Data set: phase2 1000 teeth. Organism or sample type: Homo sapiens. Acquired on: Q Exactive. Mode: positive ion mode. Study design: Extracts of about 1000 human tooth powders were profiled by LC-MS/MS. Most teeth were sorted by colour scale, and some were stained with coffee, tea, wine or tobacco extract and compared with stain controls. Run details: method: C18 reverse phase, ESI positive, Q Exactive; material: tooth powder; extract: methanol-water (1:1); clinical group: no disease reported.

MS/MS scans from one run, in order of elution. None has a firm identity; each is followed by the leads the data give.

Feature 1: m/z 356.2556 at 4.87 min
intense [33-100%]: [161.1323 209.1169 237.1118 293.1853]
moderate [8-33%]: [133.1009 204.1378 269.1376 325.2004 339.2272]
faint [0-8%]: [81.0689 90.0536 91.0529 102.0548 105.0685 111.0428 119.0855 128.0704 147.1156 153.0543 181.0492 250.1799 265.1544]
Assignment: Low-mass fragments fit 161.1323 C12H17+, 133.1009 C10H13+, 102.0548 C4H8NO2+. No confident formula. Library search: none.

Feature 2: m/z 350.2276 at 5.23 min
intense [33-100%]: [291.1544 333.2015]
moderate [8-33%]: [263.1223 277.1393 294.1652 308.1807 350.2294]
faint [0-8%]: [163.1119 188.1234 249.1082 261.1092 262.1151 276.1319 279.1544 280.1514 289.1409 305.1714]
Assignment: Mass differences fit NH3 to 333.2015, C3H6 to 308.1807, C3H9N to 291.1544. Ranked ion formulas (unconfirmed): C15H32N3O6+ (score 0.71, explains 85%). The first would be C15H31N3O6 as [M+H]+. Under C15H32N3O6+: fragments: 333.2015 C15H29N2O6+, 308.1807 C12H26N3O6+, 294.1652 C11H24N3O6+, 291.1544 C12H23N2O6+, 279.1544 C11H23N2O6+, 277.1393 C11H21N2O6+, 263.1223 C10H19N2O6+, 249.1082 C9H17N2O6+. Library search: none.

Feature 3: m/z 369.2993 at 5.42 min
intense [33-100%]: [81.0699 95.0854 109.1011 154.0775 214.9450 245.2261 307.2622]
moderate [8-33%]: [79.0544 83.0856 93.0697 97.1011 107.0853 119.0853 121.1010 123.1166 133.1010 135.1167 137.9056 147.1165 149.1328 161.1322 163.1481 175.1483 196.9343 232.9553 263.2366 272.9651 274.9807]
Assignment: Composition C22H41O4+; not identified further. Likely class: Fatty Acyls. Estimated probability 1.00.
Annotated peaks: 307.2622 C20H35O2+; 263.2366 C18H31O+; 175.1483 C13H19+; 163.1481 C12H19+; 161.1322 C12H17+; 149.1328 C11H17+; 147.1165 C11H15+; 135.1167 C10H15+; 133.1010 C10H13+; 123.1166 C9H15+; 121.1010 C9H13+; 119.0853 C9H11+; 109.1011 C8H13+; 107.0853 C8H11+; 97.1011 C7H13+; 95.0854 C7H11+; 93.0697 C7H9+; 83.0856 C6H11+; 81.0699 C6H9+; 79.0544 C6H7+

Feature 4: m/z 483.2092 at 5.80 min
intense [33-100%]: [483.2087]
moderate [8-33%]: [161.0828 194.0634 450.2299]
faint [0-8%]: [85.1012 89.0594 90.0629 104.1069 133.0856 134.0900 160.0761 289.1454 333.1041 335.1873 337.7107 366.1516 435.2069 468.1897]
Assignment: Mass differences fit CH4S to 435.2069. Low-mass fragments fit 104.1069 C5H14NO+, 89.0594 C4H9O2+, 85.1012 C6H13+. No confident formula. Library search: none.
